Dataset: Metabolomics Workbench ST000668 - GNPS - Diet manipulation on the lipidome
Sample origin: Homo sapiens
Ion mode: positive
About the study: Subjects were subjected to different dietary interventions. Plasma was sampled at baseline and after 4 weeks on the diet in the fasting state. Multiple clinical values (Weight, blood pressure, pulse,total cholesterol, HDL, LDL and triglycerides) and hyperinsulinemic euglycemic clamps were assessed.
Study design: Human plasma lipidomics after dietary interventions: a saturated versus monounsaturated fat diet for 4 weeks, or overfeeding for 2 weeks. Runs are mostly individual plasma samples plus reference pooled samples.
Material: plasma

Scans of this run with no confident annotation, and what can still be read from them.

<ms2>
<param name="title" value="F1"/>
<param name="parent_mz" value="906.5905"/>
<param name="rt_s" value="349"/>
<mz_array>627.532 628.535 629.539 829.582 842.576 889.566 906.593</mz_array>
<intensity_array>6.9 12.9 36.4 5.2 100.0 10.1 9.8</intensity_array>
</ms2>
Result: Ion formula probably C47H87NO13P+. What was isolated is the M+2 isotope of that ion.

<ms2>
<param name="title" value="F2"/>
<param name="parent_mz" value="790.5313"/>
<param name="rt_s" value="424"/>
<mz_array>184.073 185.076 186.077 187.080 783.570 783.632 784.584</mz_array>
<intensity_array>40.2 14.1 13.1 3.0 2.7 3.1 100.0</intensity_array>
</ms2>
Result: Ion formula C43H78NNaO8P+; adduct and structure open. Another ion of the same compound would help confirm this.

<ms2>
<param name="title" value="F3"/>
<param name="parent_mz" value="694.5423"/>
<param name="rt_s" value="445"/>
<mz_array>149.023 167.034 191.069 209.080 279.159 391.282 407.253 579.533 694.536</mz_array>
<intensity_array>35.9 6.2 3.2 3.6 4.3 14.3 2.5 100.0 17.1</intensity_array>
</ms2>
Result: Ion formula C37H77NO8P+; adduct and structure open.

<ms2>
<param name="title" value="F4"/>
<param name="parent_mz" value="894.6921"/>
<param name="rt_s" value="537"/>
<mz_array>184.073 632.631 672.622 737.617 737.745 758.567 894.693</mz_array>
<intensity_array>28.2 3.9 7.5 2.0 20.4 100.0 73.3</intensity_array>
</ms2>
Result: Ion C52H97NO8P+, likely [M+H]+ of C52H96NO8P; structure open. (p = 0.72).
Fragment ions: 184.073 C5H15NO4P+; 737.745 C51H95NO+•; 758.567 C42H81NO8P+; 894.693 C52H97NO8P+ (precursor)

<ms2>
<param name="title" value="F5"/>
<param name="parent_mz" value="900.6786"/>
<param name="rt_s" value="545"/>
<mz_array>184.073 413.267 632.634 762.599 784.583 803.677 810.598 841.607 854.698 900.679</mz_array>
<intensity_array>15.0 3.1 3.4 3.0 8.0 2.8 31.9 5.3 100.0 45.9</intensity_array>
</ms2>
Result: Ion formula probably C52H96NNaO7P+. Another ion of the same compound would help confirm this.

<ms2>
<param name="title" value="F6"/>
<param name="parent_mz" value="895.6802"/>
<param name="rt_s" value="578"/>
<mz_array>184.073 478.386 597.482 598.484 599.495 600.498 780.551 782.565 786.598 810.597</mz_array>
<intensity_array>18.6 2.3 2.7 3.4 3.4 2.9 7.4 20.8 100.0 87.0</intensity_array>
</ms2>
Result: Ion formula probably C57H92NaO6+. Another ion of the same compound would help confirm this.

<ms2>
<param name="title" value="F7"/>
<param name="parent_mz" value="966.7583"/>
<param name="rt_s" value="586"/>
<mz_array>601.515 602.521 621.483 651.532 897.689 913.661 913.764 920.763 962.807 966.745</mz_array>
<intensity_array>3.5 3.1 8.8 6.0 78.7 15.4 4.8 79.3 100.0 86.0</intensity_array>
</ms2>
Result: Ion formula probably C63H100NO6+. A better scan would help confirm this.

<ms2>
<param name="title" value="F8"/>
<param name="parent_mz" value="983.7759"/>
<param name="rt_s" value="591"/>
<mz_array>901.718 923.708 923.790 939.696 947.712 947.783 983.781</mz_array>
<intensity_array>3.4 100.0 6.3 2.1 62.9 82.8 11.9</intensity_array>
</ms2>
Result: Ion formula probably C63H103N2O6+. Another ion of the same compound would help confirm this.

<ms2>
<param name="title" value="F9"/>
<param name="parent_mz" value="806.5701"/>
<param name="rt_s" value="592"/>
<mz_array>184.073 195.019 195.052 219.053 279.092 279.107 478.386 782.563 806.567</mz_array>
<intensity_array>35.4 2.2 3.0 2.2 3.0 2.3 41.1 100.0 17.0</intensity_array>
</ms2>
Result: Ion formula C46H81NO8P+; adduct and structure open.

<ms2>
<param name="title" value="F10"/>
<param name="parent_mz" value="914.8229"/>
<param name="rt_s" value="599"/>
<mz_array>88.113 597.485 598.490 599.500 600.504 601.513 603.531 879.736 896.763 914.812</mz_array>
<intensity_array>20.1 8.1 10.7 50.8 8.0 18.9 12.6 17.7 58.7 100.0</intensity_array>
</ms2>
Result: Ion formula probably C58H108NO6+. A better scan would help confirm this.

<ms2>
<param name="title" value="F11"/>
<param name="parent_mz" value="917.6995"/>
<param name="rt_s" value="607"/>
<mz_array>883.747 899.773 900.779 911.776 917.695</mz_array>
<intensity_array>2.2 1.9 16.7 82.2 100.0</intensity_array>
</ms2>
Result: Ion formula C57H98KO6+; adduct and structure open. Another ion of the same compound would help confirm this.

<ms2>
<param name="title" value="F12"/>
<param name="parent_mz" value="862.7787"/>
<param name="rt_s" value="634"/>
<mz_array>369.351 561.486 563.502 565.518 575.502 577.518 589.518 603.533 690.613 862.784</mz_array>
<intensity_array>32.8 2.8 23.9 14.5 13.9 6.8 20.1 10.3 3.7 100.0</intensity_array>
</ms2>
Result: Ion formula probably C54H104NO6+.
Fragment ions: 369.351 C27H45+; 561.486 C36H65O4+; 563.502 C36H67O4+; 565.518 C36H69O4+; 575.502 C37H67O4+; 577.518 C37H69O4+; 589.518 C38H69O4+; 603.533 C39H71O4+; 690.613 C44H82O5+•; 862.784 C54H104NO6+ (precursor)

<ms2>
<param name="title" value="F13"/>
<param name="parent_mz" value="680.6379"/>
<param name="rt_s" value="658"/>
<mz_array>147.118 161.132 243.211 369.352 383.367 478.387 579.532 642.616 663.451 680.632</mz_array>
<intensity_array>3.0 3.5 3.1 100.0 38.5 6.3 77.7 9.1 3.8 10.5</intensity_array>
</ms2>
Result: Probably CE 19:2, C46H78O2, as [M+NH4]+. A better scan would help confirm this. (p = 0.73).
Fragment ions: 369.352 C27H45+; 383.367 C28H47+; 642.616 C43H80NO2+ loss of C3H2; 680.632 C46H82NO2+ (precursor)

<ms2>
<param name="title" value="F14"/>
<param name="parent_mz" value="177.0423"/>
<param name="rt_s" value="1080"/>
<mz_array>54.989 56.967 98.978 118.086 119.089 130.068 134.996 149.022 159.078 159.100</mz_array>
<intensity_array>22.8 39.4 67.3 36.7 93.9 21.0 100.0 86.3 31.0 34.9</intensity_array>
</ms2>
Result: Losses from the precursor: C3H6 to 134.996. Formula: undetermined. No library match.
